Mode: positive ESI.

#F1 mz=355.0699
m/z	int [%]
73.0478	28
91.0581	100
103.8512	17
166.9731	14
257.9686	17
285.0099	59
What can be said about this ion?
Reads as siloxane background ion. Retention 4.4 min.

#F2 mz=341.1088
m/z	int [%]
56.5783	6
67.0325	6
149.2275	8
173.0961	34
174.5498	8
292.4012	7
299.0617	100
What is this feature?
Reads as siloxane background ion. This scan alone may not settle the call. Retention 4.4 min.

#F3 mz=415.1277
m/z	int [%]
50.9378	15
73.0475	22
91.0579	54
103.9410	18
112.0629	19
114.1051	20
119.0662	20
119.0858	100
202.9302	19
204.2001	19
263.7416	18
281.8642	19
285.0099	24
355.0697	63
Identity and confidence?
Reads as siloxane background ion. The spectrum may be mixed. Retention 4.5 min.

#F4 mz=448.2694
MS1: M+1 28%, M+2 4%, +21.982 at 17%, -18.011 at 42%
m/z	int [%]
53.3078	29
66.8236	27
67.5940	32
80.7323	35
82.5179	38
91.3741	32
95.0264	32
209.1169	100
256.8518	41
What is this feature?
Tentative composition C25H38NO6+. Much of the strong signal is not assigned to this ion. Retention 4.5 min.

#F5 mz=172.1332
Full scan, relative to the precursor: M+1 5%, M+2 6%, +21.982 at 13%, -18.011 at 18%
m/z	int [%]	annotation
59.0759	17
72.0457	19
105.0044	18
112.0764	25	C6H10NO+
154.1227	92	C9H16NO+
172.1334	100	C9H18NO2+ precursor
Best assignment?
Ion C9H18NO2+, likely [M+H]+ of C9H17NO2; structure open. Retention 4.5 min.
Structure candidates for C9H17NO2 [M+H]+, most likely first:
- 4-hydroxy-N,N,2-trimethylhex-5-enamide, C=CC(O)CC(C)C(=O)N(C)C: 15%
- none of these: 85%

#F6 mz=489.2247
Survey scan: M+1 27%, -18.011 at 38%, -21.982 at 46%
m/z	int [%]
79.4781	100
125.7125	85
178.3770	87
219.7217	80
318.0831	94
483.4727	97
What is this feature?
The ion is C28H34NaO6+. This ion alone may not settle the call. Much of the strong signal is not assigned to this ion. Retention 4.5 min.

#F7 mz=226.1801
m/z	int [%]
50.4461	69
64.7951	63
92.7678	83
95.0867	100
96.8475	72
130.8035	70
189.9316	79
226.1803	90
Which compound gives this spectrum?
Tentative composition C13H24NO2+. This scan alone may not settle the call. Much of the strong signal is not assigned to this ion. The spectrum may be mixed. Retention 4.5 min.

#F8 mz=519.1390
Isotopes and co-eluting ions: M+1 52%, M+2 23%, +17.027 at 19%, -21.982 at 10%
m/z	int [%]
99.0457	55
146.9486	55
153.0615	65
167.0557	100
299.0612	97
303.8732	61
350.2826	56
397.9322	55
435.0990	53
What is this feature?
Reads as siloxane background ion. This scan alone may not settle the call. Retention 4.5 min.

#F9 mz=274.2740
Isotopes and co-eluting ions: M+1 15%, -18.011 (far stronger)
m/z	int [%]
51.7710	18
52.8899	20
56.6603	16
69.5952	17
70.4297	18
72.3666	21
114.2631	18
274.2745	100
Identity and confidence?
Tentative composition C16H36NO2+. This scan alone may not settle the call. Much of the strong signal is not assigned to this ion. Retention 4.5 min.

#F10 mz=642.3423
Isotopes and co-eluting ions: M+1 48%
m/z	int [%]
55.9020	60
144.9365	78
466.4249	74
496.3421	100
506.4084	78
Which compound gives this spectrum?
Tentative composition C39H48NO7+. This scan alone may not settle the call. Much of the strong signal is not assigned to this ion. Retention 4.5 min.

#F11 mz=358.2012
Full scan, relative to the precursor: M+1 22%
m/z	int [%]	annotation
74.0852	3
84.0102	3
111.9857	3
135.0804	20	C9H11O+
153.8260	3
161.0962	18	C11H13O+
169.1390	3
191.1066	100	C12H15O2+ (*C(C)(C)c1ccc(OCC2CO2)cc1)
300.0615	7
358.2003	6	C21H28NO4+ precursor
Identity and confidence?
Likely Bisphenol A diglycidyl ether, CC(C)(c1ccc(OCC2CO2)cc1)c1ccc(OCC2CO2)cc1 (C21H24O4, [M+NH4]+). Class: Benzene and substituted derivatives. Retention 4.5 min.
Structure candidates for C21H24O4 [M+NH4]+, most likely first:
- Bisphenol A diglycidyl ether, CC(C)(c1ccc(OCC2CO2)cc1)c1ccc(OCC2CO2)cc1: 88%
- none of these: 12%

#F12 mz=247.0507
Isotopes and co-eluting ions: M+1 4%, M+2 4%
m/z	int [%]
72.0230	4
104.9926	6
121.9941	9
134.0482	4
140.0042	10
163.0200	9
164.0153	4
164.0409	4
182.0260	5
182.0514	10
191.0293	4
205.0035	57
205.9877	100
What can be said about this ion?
Reads as metal adduct ion. Retention 4.5 min.

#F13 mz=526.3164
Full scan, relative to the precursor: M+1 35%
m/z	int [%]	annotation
54.0501	25
67.9581	25
124.0840	27
126.0324	24	C6H6O3+•
135.0803	81	C9H11O+
172.8547	34
209.1171	100	C12H17O3+
251.1631	31
360.2917	32	C23H38NO2+
444.1263	31
Best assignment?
The ion is C31H44NO6+. Class: Benzene and substituted derivatives. This scan alone may not settle the call. Retention 4.6 min.

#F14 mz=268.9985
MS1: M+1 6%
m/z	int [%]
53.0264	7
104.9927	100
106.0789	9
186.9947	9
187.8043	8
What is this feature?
Probably not a sample metabolite as such: salt cluster ion, C6H9O6Na4+. This scan alone may not settle the call. Retention 4.6 min.

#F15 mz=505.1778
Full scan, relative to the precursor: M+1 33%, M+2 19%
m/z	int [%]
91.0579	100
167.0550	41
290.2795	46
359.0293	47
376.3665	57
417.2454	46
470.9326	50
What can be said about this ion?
Reads as siloxane background ion. This scan alone may not settle the call. Retention 4.6 min.

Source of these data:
Organism or sample type: Homo sapiens
Acquired on: Thermo Scientific Q Exactive Orbitrap
Study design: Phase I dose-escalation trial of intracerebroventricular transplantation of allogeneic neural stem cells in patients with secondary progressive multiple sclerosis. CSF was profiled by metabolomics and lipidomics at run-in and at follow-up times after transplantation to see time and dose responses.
Method: lipidomics positive mode
Treatment: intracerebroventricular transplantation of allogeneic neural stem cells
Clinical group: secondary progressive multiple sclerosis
Time: 12 months after transplantation
Material: cerebrospinal fluid
Title: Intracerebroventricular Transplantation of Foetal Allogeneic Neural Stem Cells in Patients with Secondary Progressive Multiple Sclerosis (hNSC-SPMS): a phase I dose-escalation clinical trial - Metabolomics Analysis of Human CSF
